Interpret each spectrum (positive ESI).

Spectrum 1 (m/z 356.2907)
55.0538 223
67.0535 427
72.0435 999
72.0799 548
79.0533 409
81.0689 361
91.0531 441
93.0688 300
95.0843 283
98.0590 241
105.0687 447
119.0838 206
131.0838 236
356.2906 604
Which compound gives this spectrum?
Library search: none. No confident formula. Fragments with one fitting formula: 72.0799 C4H10N+, 72.0435 C3H6NO+, 55.0538 C4H7+. It comes off at 8.5 min.

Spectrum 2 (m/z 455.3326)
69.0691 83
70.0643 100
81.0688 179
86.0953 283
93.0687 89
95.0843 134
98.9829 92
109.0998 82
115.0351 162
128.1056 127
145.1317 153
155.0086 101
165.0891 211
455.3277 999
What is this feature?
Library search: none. No confident formula. Fragments with one fitting formula: 70.0643 C4H8N+, 69.0691 C5H9+. Possible markers: 70.0643 (proline immonium). It comes off at 8.4 min.

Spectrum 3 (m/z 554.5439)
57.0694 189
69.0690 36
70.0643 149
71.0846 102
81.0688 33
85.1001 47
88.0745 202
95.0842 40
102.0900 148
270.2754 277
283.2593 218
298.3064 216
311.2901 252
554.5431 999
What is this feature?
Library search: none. No confident formula. Fragments with one fitting formula: 71.0846 C5H11+, 70.0643 C4H8N+, 69.0690 C5H9+, 57.0694 C4H9+. Possible markers: 70.0643 (proline immonium). It comes off at 8.4 min.

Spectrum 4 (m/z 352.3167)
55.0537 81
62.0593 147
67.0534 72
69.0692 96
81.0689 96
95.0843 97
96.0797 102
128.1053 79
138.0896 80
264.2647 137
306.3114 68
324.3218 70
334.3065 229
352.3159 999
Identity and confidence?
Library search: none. No confident formula. Mass differences fit H2O to 334.3065, CO to 324.3218, CH2O2 to 306.3114. Fragments with one fitting formula: 69.0692 C5H9+, 62.0593 C2H8NO+, 55.0537 C4H7+. It comes off at 8.4 min.

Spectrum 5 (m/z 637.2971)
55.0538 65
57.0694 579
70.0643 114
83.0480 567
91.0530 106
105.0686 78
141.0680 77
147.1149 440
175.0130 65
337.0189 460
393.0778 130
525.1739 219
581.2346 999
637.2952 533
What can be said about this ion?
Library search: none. No confident formula. Mass differences fit C4H8 to 581.2346. Fragments with one fitting formula: 70.0643 C4H8N+, 57.0694 C4H9+, 55.0538 C4H7+. It comes off at 8.4 min.

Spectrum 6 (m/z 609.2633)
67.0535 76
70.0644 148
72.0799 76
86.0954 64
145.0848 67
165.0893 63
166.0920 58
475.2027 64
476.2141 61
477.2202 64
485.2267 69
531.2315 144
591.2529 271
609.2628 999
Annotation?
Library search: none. No confident formula. Mass differences fit H2O to 591.2529, C5H8O4 to 477.2202. Fragments with one fitting formula: 72.0799 C4H10N+, 70.0644 C4H8N+. Possible markers: 70.0644 (proline immonium). It comes off at 8.4 min.

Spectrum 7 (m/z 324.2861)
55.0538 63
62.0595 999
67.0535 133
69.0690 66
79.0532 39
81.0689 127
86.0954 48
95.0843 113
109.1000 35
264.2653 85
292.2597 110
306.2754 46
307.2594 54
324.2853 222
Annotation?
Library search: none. No confident formula. Mass differences fit CH4O to 292.2597. Fragments with one fitting formula: 69.0690 C5H9+, 62.0595 C2H8NO+, 55.0538 C4H7+. It comes off at 8.5 min.

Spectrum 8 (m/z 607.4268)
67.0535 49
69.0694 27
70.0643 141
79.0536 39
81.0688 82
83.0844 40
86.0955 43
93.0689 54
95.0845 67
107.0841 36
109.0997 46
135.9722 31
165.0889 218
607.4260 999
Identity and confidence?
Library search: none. No confident formula. Fragments with one fitting formula: 86.0955 C5H12N+, 79.0536 C6H7+, 70.0643 C4H8N+, 69.0694 C5H9+, 67.0535 C5H7+. Possible markers: 86.0955 (leucine or isoleucine immonium), 70.0643 (proline immonium). It comes off at 8.5 min.

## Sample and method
Species: Mus musculus
Acquired on: Q Exactive
Material: feces
Method: Q Exactive
Strain: C57BL/6J
Title: Hyperglycemic Gut Antibiotic Resilience
